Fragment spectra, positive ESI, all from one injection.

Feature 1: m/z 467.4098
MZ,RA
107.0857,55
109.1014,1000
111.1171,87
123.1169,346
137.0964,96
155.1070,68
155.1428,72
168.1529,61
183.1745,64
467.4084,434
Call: Small ions: 155.1428 C10H19O+, 155.1070 C9H15O2+, 137.0964 C9H13O+, 123.1169 C9H15+, 111.1171 C8H15+, 109.1014 C8H13+, 107.0857 C8H11+. Retention time: 8.4 min.

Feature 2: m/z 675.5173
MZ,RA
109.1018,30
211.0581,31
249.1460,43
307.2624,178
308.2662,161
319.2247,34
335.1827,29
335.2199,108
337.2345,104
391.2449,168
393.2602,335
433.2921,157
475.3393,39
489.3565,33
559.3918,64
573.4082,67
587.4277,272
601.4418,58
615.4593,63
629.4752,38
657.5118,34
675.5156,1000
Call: Small ions: 109.1018 C8H13+. Retention time: 8.4 min.

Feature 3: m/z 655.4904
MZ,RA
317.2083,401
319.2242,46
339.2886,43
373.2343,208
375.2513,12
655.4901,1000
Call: Unassigned. Retention time: 8.4 min.

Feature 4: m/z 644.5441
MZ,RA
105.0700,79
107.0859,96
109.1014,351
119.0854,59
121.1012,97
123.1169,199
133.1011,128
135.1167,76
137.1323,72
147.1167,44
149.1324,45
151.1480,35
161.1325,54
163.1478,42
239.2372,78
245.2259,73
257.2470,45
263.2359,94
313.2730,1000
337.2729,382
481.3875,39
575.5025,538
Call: Small ions: 161.1325 C12H17+, 137.1323 C10H17+, 135.1167 C10H15+, 133.1011 C10H13+, 123.1169 C9H15+, 119.0854 C9H11+, 109.1014 C8H13+, 107.0859 C8H11+, 105.0700 C8H9+. Retention time: 8.4 min.

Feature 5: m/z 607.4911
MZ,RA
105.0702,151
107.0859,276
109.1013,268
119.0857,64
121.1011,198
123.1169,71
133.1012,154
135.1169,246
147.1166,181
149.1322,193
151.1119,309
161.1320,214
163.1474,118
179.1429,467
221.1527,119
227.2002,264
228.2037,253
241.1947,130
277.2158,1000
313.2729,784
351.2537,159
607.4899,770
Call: Small ions: 163.1474 C12H19+, 161.1320 C12H17+, 151.1119 C10H15O+, 149.1322 C11H17+, 147.1166 C11H15+, 135.1169 C10H15+, 133.1012 C10H13+, 123.1169 C9H15+, 119.0857 C9H11+, 109.1013 C8H13+, 107.0859 C8H11+, 105.0702 C8H9+. Retention time: 8.5 min.

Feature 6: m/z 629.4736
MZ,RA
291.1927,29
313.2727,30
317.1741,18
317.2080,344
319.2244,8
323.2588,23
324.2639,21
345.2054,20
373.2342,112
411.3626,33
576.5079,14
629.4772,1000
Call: No annotation. Retention time: 8.5 min.

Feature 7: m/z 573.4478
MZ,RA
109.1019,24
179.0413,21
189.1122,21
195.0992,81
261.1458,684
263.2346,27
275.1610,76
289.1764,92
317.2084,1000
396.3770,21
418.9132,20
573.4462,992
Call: No annotation. Retention time: 8.5 min.

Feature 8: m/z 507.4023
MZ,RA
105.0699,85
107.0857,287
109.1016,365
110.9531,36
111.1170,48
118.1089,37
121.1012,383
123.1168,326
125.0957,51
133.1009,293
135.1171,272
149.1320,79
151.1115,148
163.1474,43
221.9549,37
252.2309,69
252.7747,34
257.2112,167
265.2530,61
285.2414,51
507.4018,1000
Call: Small ions: 163.1474 C12H19+, 151.1115 C10H15O+, 149.1320 C11H17+, 135.1171 C10H15+, 133.1009 C10H13+, 123.1168 C9H15+, 111.1170 C8H15+, 109.1016 C8H13+, 107.0857 C8H11+, 105.0699 C8H9+. Retention time: 8.5 min.

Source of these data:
The study covers: Homo sapiens, Felis catus
Acquired on: qExactive
Preparation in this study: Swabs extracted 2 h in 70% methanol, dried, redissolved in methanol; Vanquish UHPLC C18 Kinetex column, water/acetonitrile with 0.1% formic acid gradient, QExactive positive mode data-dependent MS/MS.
Extract: 70% methanol swab extract
Method: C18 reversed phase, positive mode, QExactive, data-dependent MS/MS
Project: Fermentation Festival Samples GNPS
